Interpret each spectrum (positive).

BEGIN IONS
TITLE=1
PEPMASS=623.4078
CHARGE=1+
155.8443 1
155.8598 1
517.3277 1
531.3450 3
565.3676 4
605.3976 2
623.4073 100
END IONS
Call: Likely formula C40H56O4 ([M+Na]+, ion C40H56NaO4+). Retention time: 175 s. Energy setting: 30.

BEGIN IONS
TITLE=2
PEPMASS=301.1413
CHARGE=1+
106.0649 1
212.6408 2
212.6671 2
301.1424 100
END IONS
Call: The ion is C16H22NaO4+. This ion alone may not settle the call. Retention time: 176 s. Energy setting: 30.

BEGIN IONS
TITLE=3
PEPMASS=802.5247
86.0966 7 C5H12N+
125.0001 4
184.0736 100 C5H15NO4P+
676.3759 6
716.4063 9
756.4371 6
802.5162 20 C42H77NO11P+ (precursor)
END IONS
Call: Likely formula C42H76NO11P ([M+H]+, ion C42H77NO11P+). Retention time: 177 s. Energy setting: 30.

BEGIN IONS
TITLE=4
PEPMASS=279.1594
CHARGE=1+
149.0235 100 C8H5O3+
END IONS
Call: [M+H]+ of C16H22O4; a weak lead is Dibutyl phthalate, CCCCOC(=O)c1ccccc1C(=O)OCCCC or something close to it. Retention time: 178 s. Energy setting: 30.
Chance of each structure for C16H22O4 [M+H]+: Dibutyl phthalate, CCCCOC(=O)c1ccccc1C(=O)OCCCC (0.48) | Diisobutyl phthalate, CC(C)COC(=O)c1ccccc1C(=O)OCC(C)C (0.06) | Octyl hydrogen phthalate, CCCCCCCCOC(=O)c1ccccc1C(=O)O (0.06) | Butyl isobutyl phthalate, CCCCOC(=O)c1ccccc1C(=O)OCC(C)C (0.03) | other (0.37)

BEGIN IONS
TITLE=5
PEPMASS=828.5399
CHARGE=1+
86.0965 10 C5H12N+
125.0000 5 C2H6O4P+
184.0735 100 C5H15NO4P+
828.5391 21 C44H79NO11P+ (precursor)
END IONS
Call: Likely the lipid PC 36:5;O3 (C44H78NO11P, [M+H]+). Retention time: 179 s. Energy setting: 30.

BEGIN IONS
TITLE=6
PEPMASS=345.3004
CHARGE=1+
71.0857 59 C5H11+
81.0700 32 C6H9+
83.0857 27 C6H11+
85.1013 46 C6H13+
95.0857 60 C7H11+
97.1013 29 C7H13+
109.1013 34 C8H13+
111.1169 8 C8H15+
123.1170 18 C9H15+
137.1328 8 C10H17+
235.2424 5 C17H31+
253.2527 33 C17H33O+ (C3H8O3 lost)
271.2631 12 C17H35O2+ (C3H6O2 lost)
327.2896 100 C20H39O3+ (H2O lost)
END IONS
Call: Likely the lipid MG 17:0 (C20H40O4, [M+H]+). Retention time: 180 s. Energy setting: 30.

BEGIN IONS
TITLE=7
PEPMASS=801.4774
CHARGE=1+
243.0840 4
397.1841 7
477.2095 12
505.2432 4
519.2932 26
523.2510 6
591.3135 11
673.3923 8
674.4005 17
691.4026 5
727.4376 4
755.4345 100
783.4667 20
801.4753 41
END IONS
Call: Mass differences fit H2O to 783.4667, C2H6O to 755.4345. Formula: undetermined. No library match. Retention time: 180 s. Energy setting: 30.

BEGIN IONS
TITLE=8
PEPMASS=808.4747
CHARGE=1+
120.9662 5
164.0083 3
184.0736 3
349.1989 7 C18H30NaO5+
635.4290 7
667.4550 100 C39H64NaO7+
685.4656 10
765.4321 16 C39H67NaO11P+ (C2H5N lost)
808.4739 44 C41H72NNaO11P+ (precursor)
END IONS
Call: Likely the lipid PE 36:5;O3 (C41H72NO11P, [M+Na]+). Retention time: 181 s. Energy setting: 30.

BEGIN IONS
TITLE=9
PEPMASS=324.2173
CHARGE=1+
149.0236 100 C8H5O3+
205.0863 15
215.2848 5
END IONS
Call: Likely formula C18H26O4 ([M+NH4]+, ion C18H30NO4+). Class: Benzene and substituted derivatives. Retention time: 183 s. Energy setting: 30.
Chance of each structure for C18H26O4 [M+NH4]+: 1-O-butyl 2-O-hexyl benzene-1,2-dicarboxylate, CCCCCCOC(=O)c1ccccc1C(=O)OCCCC (0.18) | other (0.82)

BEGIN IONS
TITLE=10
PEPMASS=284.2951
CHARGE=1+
71.0703 1
71.0754 1
88.0758 1 C4H10NO+
102.0913 1 C5H12NO+
116.1071 1 C6H14NO+
284.2949 100 C18H38NO+ (precursor)
END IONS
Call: Likely formula C18H37NO ([M+H]+, ion C18H38NO+). Retention time: 187 s. Energy setting: 30.
Chance of each structure for C18H37NO [M+H]+: N,N-dimethylhexadecanamide, CCCCCCCCCCCCCCCC(=O)N(C)C (0.10) | other (0.90)

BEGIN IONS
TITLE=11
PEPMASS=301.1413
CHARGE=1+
83.0854 2 C6H11+
106.0651 1
219.1875 1
301.1425 100 C16H22NaO4+ (precursor)
END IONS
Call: [M+Na]+ of C16H22O4; a weak lead is Dibutyl phthalate, CCCCOC(=O)c1ccccc1C(=O)OCCCC or something close to it. Class: Benzene and substituted derivatives. This ion alone may not settle the call. Retention time: 187 s. Energy setting: 30.

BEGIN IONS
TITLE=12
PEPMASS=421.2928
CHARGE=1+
339.2902 1 C21H39O3+ (C2H3NaO2 lost)
361.2712 1 C21H38NaO3+ (C2H4O2 lost)
421.2927 100 C23H42NaO5+ (precursor)
END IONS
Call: Best ion formula, uncertain: C23H42NaO5+. Retention time: 188 s. Energy setting: 30.

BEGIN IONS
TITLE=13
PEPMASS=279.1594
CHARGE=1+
149.0235 100 C8H5O3+
END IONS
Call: [M+H]+ of C16H22O4; a weak lead is Dibutyl phthalate, CCCCOC(=O)c1ccccc1C(=O)OCCCC or something close to it. Retention time: 188 s. Energy setting: 30.
Chance of each structure for C16H22O4 [M+H]+: Dibutyl phthalate, CCCCOC(=O)c1ccccc1C(=O)OCCCC (0.48) | Diisobutyl phthalate, CC(C)COC(=O)c1ccccc1C(=O)OCC(C)C (0.07) | Octyl hydrogen phthalate, CCCCCCCCOC(=O)c1ccccc1C(=O)O (0.06) | Butyl isobutyl phthalate, CCCCOC(=O)c1ccccc1C(=O)OCC(C)C (0.03) | other (0.36)

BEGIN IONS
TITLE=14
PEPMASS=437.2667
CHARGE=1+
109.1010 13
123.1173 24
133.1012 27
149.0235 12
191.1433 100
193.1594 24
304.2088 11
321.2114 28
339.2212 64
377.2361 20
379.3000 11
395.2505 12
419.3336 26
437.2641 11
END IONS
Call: The ion is C23H42KO5+. This ion alone may not settle the call. Retention time: 189 s. Energy setting: 30.

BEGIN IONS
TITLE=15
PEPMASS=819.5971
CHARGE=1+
184.0738 5
421.2926 100 C23H42NaO5+
END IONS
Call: Best ion formula, uncertain: C46H84NaO10+. Retention time: 189 s. Energy setting: 30.

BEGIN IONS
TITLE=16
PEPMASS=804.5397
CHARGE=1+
86.0965 10 C5H12N+
124.9999 5 C2H6O4P+
184.0734 100 C5H15NO4P+
804.5386 22 C42H79NO11P+ (precursor)
END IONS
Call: [M+H]+ of C42H78NO11P; a weak lead is CCCCCCCCCCCCCC(=O)OCC(COP(=O)([O-])OCC[N+](C)(C)C)OC(=O)CCCC=CCC1C(O)CC(O)C1C=CC(O)CCCCC or something close to it. This ion alone may not settle the call. Retention time: 190 s. Energy setting: 30.

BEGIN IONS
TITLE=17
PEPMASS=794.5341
86.0965 10 C5H12N+
125.0000 5 C2H6O4P+
184.0736 100 C5H15NO4P+
794.5336 11 C44H77NO9P+ (precursor)
END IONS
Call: Likely the lipid PC 36:6;O (C44H76NO9P, [M+H]+). Retention time: 193 s. Energy setting: 30.

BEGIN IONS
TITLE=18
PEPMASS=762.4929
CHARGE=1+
81.0700 6 C6H9+
95.0856 6 C7H11+
111.0441 11 C6H7O2+
137.0598 62 C8H9O2+
203.1797 9 C15H23+
231.1746 19 C16H23O+
249.1851 19 C16H25O2+
277.1800 100 C17H25O3+
295.1906 15 C17H27O4+
313.2737 5 C19H37O3+
320.2221 10 C19H30NO3+
589.4467 79 C36H61O6+
621.4727 61 C37H65O7+
730.4661 7 C38H69NO10P+ (CH4O lost)
END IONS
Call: [M+H]+ of C39H72NO11P; a weak lead is CCCCCCCCCCCCCC(=O)OCC(COP(=O)(O)OCCN)OC(=O)CCCC=CCC1C(O)CC(O)C1C=CC(O)CCCCC or something close to it. Class: Glycerophospholipids. This ion alone may not settle the call. Retention time: 194 s. Energy setting: 30.

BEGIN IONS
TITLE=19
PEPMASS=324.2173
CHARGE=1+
149.0236 100 C8H5O3+
205.0858 15
242.2477 53
END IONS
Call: [M+NH4]+ of C18H26O4; probably Dipentyl phthalate, CCCCCOC(=O)c1ccccc1C(=O)OCCCCC or a near isomer. Class: Benzene and substituted derivatives. Retention time: 194 s. Energy setting: 30.

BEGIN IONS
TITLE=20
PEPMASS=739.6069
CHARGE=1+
381.2977 100 C21H42NaO4+
END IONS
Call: Tentatively the lipid MG 18:0 (C21H42O4, [2M+Na]+). This ion alone may not settle the call. Retention time: 196 s. Energy setting: 30.

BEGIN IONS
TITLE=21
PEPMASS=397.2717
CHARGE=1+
81.0700 99 C6H9+
83.0856 46 C6H11+
95.0857 100 C7H11+
105.0700 44 C8H9+
109.1014 56 C8H13+
135.1172 63 C10H15+
147.1163 48 C11H15+
149.1331 59 C11H17+
161.1327 55 C12H17+
175.1496 77
201.1642 46 C15H21+
304.2149 83
341.2358 61
366.3997 46
END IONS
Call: Likely the lipid MG 18:0 (C21H42O4, [M+K]+). This ion alone may not settle the call. Retention time: 196 s. Energy setting: 30.

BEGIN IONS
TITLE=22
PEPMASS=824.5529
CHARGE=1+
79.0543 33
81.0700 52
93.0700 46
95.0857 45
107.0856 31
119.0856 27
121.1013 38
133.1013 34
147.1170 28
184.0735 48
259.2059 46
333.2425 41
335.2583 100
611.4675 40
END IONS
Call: By mass alone: 147.1170 C11H15+, 133.1013 C10H13+, 121.1013 C9H13+, 119.0856 C9H11+, 107.0856 C8H11+, 95.0857 C7H11+, 93.0700 C7H9+, 81.0700 C6H9+, 79.0543 C6H7+. Formula: undetermined. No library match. Retention time: 197 s. Energy setting: 30.

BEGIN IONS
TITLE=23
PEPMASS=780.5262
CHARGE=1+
79.0543 17 C6H7+
81.0700 33 C6H9+
93.0700 21 C7H9+
95.0857 29 C7H11+
107.0856 24 C8H11+
109.1013 22 C8H13+
121.1012 22 C9H13+
133.1013 22 C10H13+
135.1169 18 C10H15+
147.1170 19 C11H15+
184.0736 28 C9H12O4+•
323.2218 50 C19H31O4+
335.2583 100 C21H35O3+
583.4359 58 C37H59O5+
END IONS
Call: Best ion formula, uncertain: C43H74NO11+. Retention time: 197 s. Energy setting: 30.

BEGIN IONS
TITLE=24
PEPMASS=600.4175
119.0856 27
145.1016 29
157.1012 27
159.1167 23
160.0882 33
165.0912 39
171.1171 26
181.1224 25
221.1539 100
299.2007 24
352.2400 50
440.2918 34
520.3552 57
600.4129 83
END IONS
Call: By mass alone: 171.1171 C13H15+, 165.0912 C10H13O2+, 159.1167 C12H15+, 157.1012 C12H13+, 145.1016 C11H13+, 119.0856 C9H11+. Formula: undetermined. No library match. Retention time: 197 s. Energy setting: 30.

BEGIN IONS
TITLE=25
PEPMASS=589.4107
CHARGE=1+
145.0285 17 C9H5O2+
177.0548 100 C10H9O3+
589.4091 7 C35H57O7+ (precursor)
END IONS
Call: Best ion formula, uncertain: C35H57O7+. Retention time: 197 s. Energy setting: 30.

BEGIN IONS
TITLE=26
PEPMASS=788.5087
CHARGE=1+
95.0856 7 C7H11+
111.0441 10 C6H7O2+
137.0598 56 C8H9O2+
184.0735 43 C5H15NO4P+
203.1795 10 C15H23+
231.1746 16 C16H23O+
249.1851 19 C16H25O2+
277.1800 100 C17H25O3+
295.1905 13 C17H27O4+
320.2222 10 C19H30NO3+
615.4620 86
647.4885 69 C39H67O7+
756.4824 9 C40H71NO10P+ (CH4O lost)
788.5082 15 C41H75NO11P+ (precursor)
END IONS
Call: Best ion formula, uncertain: C41H75NO11P+. Retention time: 197 s. Energy setting: 30.

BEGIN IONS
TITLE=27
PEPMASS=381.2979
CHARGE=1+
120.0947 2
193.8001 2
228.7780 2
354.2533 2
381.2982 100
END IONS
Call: The ion is C21H42NaO4+. This ion alone may not settle the call. Retention time: 197 s. Energy setting: 30.

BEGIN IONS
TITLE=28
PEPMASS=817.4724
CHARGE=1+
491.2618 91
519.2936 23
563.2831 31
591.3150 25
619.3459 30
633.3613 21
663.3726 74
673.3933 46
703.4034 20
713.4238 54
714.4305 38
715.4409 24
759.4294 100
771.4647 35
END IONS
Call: Formula: undetermined. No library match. Retention time: 199 s. Energy setting: 30.

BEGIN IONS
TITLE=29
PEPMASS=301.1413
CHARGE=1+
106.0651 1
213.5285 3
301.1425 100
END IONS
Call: The ion is C16H22NaO4+. This ion alone may not settle the call. Retention time: 200 s. Energy setting: 30.

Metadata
Sample origin: Arabidopsis thaliana
MS platform: Thermo Q Exactive HF hybrid Orbitrap
Material: plant tissue
Method: lipidomics, CSH C18, positive mode
Study: Arabidopsis Nit1 knockout metabolomics
